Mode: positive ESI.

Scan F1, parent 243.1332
(41.038,0.08) "C3H5+"
(54.034,0.10) "C3H4N+"
(55.053,0.09)
(56.050,0.17) "C3H6N+"
(72.080,0.34)
(74.061,0.10)
(82.066,0.31) "C5H8N+"
(83.061,0.08) "C4H7N2+"
(84.044,0.24) "C4H6NO+"
(86.060,0.26) "C4H8NO+"
(86.097,0.76) "C5H12N+"
(96.081,0.25) "C6H10N+"
(97.970,0.09)
(98.060,0.14) "C5H8NO+"
(100.075,1.00) "C5H10NO+"
(102.056,0.17) "C4H8NO2+"
(110.096,0.21) "C7H12N+"
(112.100,0.25)
(114.092,0.21) "C6H12NO+"
(125.106,0.09) "C7H13N2+"
(130.049,0.20) "C5H8NO3+"
(141.043,0.10)
(151.083,0.08)
(151.126,0.09)
(153.100,0.08)
(215.137,0.27)
(225.074,0.11)
(243.131,0.15)
-> Ion C11H19N2O4+, likely [M+H]+ of C11H18N2O4; structure open. RT 88 s.

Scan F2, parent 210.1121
(41.039,0.07) "C3H5+"
(42.033,0.03)
(43.018,0.06) "C2H3O+"
(53.038,0.07) "C4H5+"
(54.032,0.02)
(55.032,0.03)
(55.054,1.00) "C4H7+"
(59.049,0.32) "C3H7O+"
(65.039,0.04) "C5H5+"
(67.041,0.09)
(82.064,0.16) "C5H8N+"
(83.049,0.07) "C5H7O+"
(92.049,0.09) "C6H6N+"
(93.033,0.04)
(108.045,0.02)
(109.053,0.04)
(110.060,0.73) "C6H8NO+"
(168.074,0.02)
(169.089,0.03)
-> Ion C11H16NO3+, likely [M+H]+ of C11H15NO3; structure open. Likely class: Pyridines and derivatives. RT 106 s.
Candidates for C11H15NO3 [M+H]+, with the chance of each: 5-[(2-methyl-3-pyridinyl)oxy]pentanoic acid, Cc1ncccc1OCCCCC(=O)O, p=28% | something else, p=72%

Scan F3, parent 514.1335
(67.019,0.05) "C4H3O+"
(150.057,0.05)
(152.070,0.06) "C8H10NO2+"
(169.088,0.05)
(203.029,0.03)
(217.050,0.12) "C12H9O4+"
(236.009,0.03)
(242.101,0.04) "C11H16NO5+"
(268.131,0.03)
(273.038,0.07) "C14H9O6+"
(283.123,0.04)
(308.196,0.03)
(317.112,0.05)
(324.123,0.04)
(326.099,0.04)
(340.114,0.04)
(352.119,0.07) "C20H18NO5+"
(354.088,0.03)
(368.113,0.29) "C20H18NO6+"
(380.112,0.09) "C21H18NO6+"
(380.135,0.05)
(396.018,0.04)
(396.107,0.21) "C21H18NO7+"
(424.102,1.00) "C22H18NO8+ (loss of C3H6O3)"
(450.123,0.03)
(466.110,0.04) "C24H20NO9+ (loss of CH4O2)"
(486.139,0.04) "C24H24NO10+ (loss of CO)"
(514.139,0.11) "C25H24NO11+ precursor"
-> Ion formula probably C25H24NO11+. RT 119 s.

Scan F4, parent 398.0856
(98.097,0.02)
(110.059,0.03)
(110.070,0.03)
(140.031,0.02)
(195.110,0.02)
(217.047,0.08)
(223.108,0.06)
(223.144,0.03)
(229.056,0.03)
(240.099,0.03)
(251.061,0.04)
(257.043,0.04)
(268.097,0.06) "C16H14NO3+"
(269.106,0.02)
(280.091,0.03)
(296.092,0.06) "C17H14NO4+"
(298.151,0.04)
(300.112,0.02)
(306.077,0.02)
(324.088,0.05) "C18H14NO5+ (loss of C2H2O3)"
(342.100,0.05)
(352.082,0.38) "C19H14NO6+ (loss of CH2O2)"
(354.094,0.02)
(356.139,0.04)
(370.092,0.04)
(380.075,1.00) "C20H14NO7+ (loss of H2O)"
(381.077,0.03)
(398.085,0.56) "C20H16NO8+ precursor"
-> Ion formula probably C20H16NO8+. RT 126 s.

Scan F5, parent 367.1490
(57.033,0.29) "C3H5O+"
(70.065,0.12) "C4H8N+"
(81.030,0.16)
(140.072,0.16)
(144.081,0.92) "C10H10N+"
(146.058,0.36)
(150.091,0.28) "C9H12NO+"
(156.080,0.40) "C11H10N+"
(162.088,0.15)
(170.094,0.20)
(188.069,1.00) "C11H10NO2+"
(198.092,0.32) "C13H12NO+"
(200.071,0.33) "C12H10NO2+"
(202.088,0.33)
(205.048,0.12) "C11H9O4+"
(212.066,0.18)
(229.094,0.32) "C10H15NO5+•"
(230.083,0.75) "C16H10N2+•"
(247.107,0.21) "C13H15N2O3+"
(247.133,0.14) "C15H19O3+"
(249.055,0.20) "C16H9O3+"
(254.082,0.33) "C15H12NO3+"
(258.112,0.64) "C15H16NO3+"
(274.073,0.14)
(285.116,0.21)
(314.102,0.31) "C17H16NO5+ (loss of 2 H2O + NH3)"
(332.116,0.62)
(350.118,0.16)
-> Ion C17H23N2O7+, likely [M+H]+ of C17H22N2O7; structure open. RT 136 s.
Candidates for C17H22N2O7 [M+H]+, with the chance of each: 1-beta-D-Glucopyranosyl-L-tryptophan, NC(Cc1cn(C2OC(CO)C(O)C(O)C2O)c2ccccc12)C(=O)O, p=32% | Tryptophan 2-C-mannoside, NC(Cc1c(C2OC(CO)C(O)C(O)C2O)[nH]c2ccccc12)C(=O)O, p=5% | something else, p=63%

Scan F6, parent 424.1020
(322.105,0.03)
(350.102,0.10) "C20H16NO5+ (loss of C2H2O3)"
(362.102,0.06) "C21H16NO5+ (loss of CH2O3)"
(378.097,0.14) "C21H16NO6+ (loss of CH2O2)"
(406.092,1.00) "C22H16NO7+ (loss of H2O)"
(407.096,0.02)
(424.102,0.19) "C22H18NO8+ precursor"
-> Ion C22H18NO8+, likely [M+H]+ of C22H17NO8; structure open. RT 145 s.

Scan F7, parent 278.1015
(41.038,0.07) "C3H5+"
(55.017,0.07) "C3H3O+"
(68.050,0.10) "C4H6N+"
(70.066,0.04) "C4H8N+"
(77.039,0.06) "C6H5+"
(79.054,0.09) "C6H7+"
(80.057,0.06)
(81.057,0.04)
(109.051,0.09)
(110.059,0.05) "C6H8NO+"
(114.088,0.08)
(122.060,0.08) "C7H8NO+"
(123.027,0.04)
(124.076,0.12) "C7H10NO+"
(134.060,1.00) "C8H8NO+"
(134.825,0.05)
(137.081,0.07)
(138.091,0.03)
(140.071,0.09) "C7H10NO2+"
(148.073,0.05)
(152.070,0.71) "C8H10NO2+"
(166.086,0.26) "C9H12NO2+"
(189.969,0.04)
(192.066,0.08) "C10H10NO3+ (loss of C4H6O2)"
(194.081,0.12) "C10H12NO3+ (loss of C4H4O2)"
(202.050,0.12) "C11H8NO3+ (loss of C3H8O2)"
(214.124,0.08)
(233.108,0.04)
-> Ion C14H16NO5+, likely [M+H]+ of C14H15NO5; structure open. RT 152 s.

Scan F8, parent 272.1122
(45.034,0.05) "C2H5O+"
(57.033,0.13) "C3H5O+"
(69.033,0.11) "C4H5O+"
(70.063,0.04)
(73.027,0.12) "C3H5O2+"
(81.033,0.10) "C5H5O+"
(84.079,0.06)
(87.045,0.04)
(97.029,0.12) "C5H5O2+"
(99.043,0.10) "C5H7O2+"
(105.034,0.05) "C7H5O+ benzoyl"
(117.055,0.05) "C5H9O3+"
(120.045,0.31) "C7H6NO+"
(122.060,0.06) "C7H8NO+"
(130.064,0.06)
(132.044,1.00) "C8H6NO+"
(134.059,0.04)
(144.080,0.06) "C10H10N+"
(146.059,0.13)
(150.055,0.13) "C8H8NO2+ from *CNc1ccccc1C(=O)O"
(154.064,0.06)
(162.092,0.04)
(172.076,0.13) "C11H10NO+"
(182.059,0.07) "C12H8NO+ (loss of H10O5)"
(200.070,0.14) "C12H10NO2+ (loss of H8O4)"
(211.120,0.03)
(218.081,0.23) "C12H12NO3+ (loss of 3 H2O)"
(272.109,0.06)
-> Likely O=C(O)c1ccccc1NCC(O)C(O)C(O)CO (C12H17NO6, [M+H]+). RT 156 s.
Candidates for C12H17NO6 [M+H]+, with the chance of each: O=C(O)c1ccccc1NCC(O)C(O)C(O)CO, p=71% | something else, p=29%

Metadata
Organism: Penicillium atrosanguineum
Acquired on: 6545 Q-TOF LC/MS
Preparation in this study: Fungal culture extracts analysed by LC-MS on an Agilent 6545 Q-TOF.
Study design: Penicillium atrosanguineum was grown on various growth media and carbon sources to find what triggers production of the radical phoenicin. Extracts were analysed by LC-MS and molecular networking.
Title: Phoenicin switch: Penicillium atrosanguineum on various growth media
